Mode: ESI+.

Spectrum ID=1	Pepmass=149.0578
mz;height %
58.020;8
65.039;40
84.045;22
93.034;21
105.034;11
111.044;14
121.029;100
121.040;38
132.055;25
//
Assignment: Small ions: 111.044 C6H7O2+, 93.034 C6H5O+, 84.045 C4H6NO+, 65.039 C5H5+. Often a marker: 84.045 (glutamate or glutamine fragment); isomers are possible. No confident formula. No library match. The spectrum may be mixed. Elutes at 544 s. Collision energy 40.

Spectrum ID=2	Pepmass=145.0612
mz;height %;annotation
63.069;34;
85.028;43;C4H5O2+ (loss of CH4N2O)
86.060;69;C4H8NO+ (loss of CHNO2)
87.044;90;C4H7O2+ (loss of CH2N2O)
121.967;100;
125.854;29;
//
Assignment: Best ion formula, uncertain: C5H9N2O3+. Confidence 0.51. Elutes at 544 s. Collision energy 40.

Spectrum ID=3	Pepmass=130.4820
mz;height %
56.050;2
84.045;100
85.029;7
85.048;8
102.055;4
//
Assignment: No confident formula. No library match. The spectrum may be mixed. Elutes at 544 s. Collision energy 40.

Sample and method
Acquired on: Thermo Q Exactive HF-X Orbitrap
Run type: pooled QC
Method: positive ion data-dependent MS/MS
Sample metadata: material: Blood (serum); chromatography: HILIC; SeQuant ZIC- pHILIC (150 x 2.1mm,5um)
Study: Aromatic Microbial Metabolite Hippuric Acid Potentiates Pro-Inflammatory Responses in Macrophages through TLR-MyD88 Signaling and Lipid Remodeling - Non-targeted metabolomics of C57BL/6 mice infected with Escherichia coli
